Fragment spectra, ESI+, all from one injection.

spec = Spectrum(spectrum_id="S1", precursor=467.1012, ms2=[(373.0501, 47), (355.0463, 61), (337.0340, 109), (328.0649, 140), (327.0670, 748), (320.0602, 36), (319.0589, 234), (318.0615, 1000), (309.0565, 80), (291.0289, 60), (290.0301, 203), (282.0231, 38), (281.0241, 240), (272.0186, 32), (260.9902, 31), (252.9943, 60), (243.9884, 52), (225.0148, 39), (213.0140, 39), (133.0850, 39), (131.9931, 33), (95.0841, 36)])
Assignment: Tentative formulas, best first: C18H19N4O11+ (100% of fragment height). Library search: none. RT = 8.2 min

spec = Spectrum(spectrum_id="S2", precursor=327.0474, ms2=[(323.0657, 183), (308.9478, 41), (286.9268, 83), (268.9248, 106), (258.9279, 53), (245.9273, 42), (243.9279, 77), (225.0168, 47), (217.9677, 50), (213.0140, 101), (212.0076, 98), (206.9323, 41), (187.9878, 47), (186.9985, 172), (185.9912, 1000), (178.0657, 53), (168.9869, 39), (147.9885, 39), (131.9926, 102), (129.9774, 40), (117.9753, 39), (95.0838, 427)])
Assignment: Tentative formulas, best first: C11H12N4O6P+ (67% of fragment height). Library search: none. RT = 8.2 min

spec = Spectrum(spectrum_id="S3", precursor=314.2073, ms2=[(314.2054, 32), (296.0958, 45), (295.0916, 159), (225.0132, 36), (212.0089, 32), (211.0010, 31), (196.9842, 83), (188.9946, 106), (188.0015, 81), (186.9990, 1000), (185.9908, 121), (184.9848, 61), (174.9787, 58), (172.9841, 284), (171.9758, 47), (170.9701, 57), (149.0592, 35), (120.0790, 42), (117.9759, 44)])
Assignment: Composition C18H29NNaO2+; not identified further. This ion alone may not settle the call. Some main peaks are unassigned, so the spectrum may be mixed. RT = 9.1 min

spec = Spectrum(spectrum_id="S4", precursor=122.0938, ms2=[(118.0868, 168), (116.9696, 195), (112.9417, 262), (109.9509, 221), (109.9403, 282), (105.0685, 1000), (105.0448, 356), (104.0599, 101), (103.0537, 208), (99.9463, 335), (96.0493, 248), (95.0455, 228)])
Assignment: No formula scored well. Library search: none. RT = 9.2 min

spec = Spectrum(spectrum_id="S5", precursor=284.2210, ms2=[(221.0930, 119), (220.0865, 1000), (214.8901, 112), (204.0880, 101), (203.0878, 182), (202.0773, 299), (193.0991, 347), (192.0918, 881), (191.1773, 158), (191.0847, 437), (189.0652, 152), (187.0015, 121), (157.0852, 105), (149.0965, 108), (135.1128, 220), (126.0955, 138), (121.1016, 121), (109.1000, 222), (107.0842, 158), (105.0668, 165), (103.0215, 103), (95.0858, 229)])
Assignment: Ion formula probably C16H30NO3+. Some main peaks are unassigned, so the spectrum may be mixed. RT = 9.4 min

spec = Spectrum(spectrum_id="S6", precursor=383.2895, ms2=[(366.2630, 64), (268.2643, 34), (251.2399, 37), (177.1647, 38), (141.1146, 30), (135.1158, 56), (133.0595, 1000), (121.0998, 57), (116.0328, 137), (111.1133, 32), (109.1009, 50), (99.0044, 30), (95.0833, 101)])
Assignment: A weak lead: FA 17:1 amide of asparagine, C21H38N2O4, [M+H]+. RT = 10.6 min.
Peaks:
366.2630: C21H36NO4+
135.1158: C10H15+
133.0595: C4H9N2O3+
121.0998: C9H13+
116.0328: C4H6NO3+
109.1009: C8H13+
95.0833: C7H11+

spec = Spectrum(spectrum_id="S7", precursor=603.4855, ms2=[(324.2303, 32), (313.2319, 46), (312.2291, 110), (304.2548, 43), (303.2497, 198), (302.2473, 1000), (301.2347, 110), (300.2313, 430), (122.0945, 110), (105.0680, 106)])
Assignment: Ion formula probably C40H63N2O2+. RT = 11.1 min.
Peaks:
312.2291: C21H30NO+
302.2473: C20H32NO+
300.2313: C20H30NO+
122.0945: C8H12N+
105.0680: C8H9+

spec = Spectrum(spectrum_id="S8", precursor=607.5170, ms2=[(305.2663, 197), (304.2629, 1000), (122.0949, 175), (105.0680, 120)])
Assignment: [2M+H]+ of C20H33NO; a weak lead is Phenylethylamide 303.3, CCCCCCCCCCCC(=O)NCCc1ccccc1 or something close to it. This ion alone may not settle the call. RT = 11.7 min.
Peaks:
304.2629: C20H34NO+
122.0949: C8H12N+
105.0680: C8H9+

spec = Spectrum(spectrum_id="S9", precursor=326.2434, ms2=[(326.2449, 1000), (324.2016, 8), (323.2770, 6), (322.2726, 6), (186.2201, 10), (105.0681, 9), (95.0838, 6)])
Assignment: C20H33NNaO+; most likely C20H33NO as [M+Na]+. No structure assigned. This ion alone may not settle the call. RT = 11.7 min.
Peaks:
326.2449: C20H33NNaO+ precursor
186.2201: C12H28N+

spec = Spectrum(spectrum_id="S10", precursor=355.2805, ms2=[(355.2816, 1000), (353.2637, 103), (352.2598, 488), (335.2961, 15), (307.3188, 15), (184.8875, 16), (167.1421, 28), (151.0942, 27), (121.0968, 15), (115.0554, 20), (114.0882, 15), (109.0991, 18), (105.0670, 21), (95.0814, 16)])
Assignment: Tentative formulas, best first: C21H39O4+ (49% of fragment height). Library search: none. RT = 12.0 min

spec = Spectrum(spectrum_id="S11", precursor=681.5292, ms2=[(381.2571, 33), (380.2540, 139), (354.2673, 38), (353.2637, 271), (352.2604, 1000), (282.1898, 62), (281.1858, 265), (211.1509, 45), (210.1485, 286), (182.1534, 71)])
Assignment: Ion formula probably C44H70N2NaO2+. This ion alone may not settle the call. RT = 12.1 min.
Peaks:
210.1485: C12H20NO2+
182.1534: C11H20NO+

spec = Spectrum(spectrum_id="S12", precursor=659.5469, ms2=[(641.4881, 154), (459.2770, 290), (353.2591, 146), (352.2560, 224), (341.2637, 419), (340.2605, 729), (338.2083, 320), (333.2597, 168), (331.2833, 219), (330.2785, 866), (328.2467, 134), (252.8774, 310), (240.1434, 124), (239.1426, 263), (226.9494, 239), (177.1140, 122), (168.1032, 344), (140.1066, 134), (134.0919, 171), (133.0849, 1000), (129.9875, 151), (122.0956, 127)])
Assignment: Ion formula probably C44H71N2O2+. This ion alone may not settle the call. Some main peaks are unassigned, so the spectrum may be mixed. RT = 12.1 min

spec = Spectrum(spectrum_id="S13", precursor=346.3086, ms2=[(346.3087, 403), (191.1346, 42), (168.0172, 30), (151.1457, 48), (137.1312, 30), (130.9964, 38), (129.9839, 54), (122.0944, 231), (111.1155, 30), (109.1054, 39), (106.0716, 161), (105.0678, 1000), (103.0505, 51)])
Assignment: C23H40NO+; most likely C23H39NO as [M+H]+. No structure assigned. Likely class: Fatty Acyls. This scan alone may not settle the call. RT = 13.2 min.
Peaks:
346.3087: C23H40NO+ precursor
151.1457: C11H19+
122.0944: C8H12N+
105.0678: C8H9+

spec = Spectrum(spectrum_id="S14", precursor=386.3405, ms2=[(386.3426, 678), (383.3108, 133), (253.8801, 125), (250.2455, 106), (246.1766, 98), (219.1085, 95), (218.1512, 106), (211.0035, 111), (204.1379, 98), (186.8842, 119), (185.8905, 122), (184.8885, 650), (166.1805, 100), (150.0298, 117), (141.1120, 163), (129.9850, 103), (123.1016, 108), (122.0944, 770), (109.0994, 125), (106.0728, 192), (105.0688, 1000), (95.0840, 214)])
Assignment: C26H44NO+; most likely C26H43NO as [M+H]+. No structure assigned. Likely class: Fatty Acyls. RT = 13.9 min.
Peaks:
386.3426: C26H44NO+ precursor
218.1512: C14H20NO+
204.1379: C13H18NO+
122.0944: C8H12N+
109.0994: C8H13+
105.0688: C8H9+
95.0840: C7H11+

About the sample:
Species: Xenorhabdus
Mass spectrometer: impact
Preparation in this study: Bacterial culture extracts analysed by UPLC-HRMS on a Bruker impact QTOF instrument.
Study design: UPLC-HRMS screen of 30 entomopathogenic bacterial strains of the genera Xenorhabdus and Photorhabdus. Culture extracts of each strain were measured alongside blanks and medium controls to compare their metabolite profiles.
Data set: Xenorhabdus Photorhabdus GoetheUni
Tags: Xenorhabdus, Photorhabus
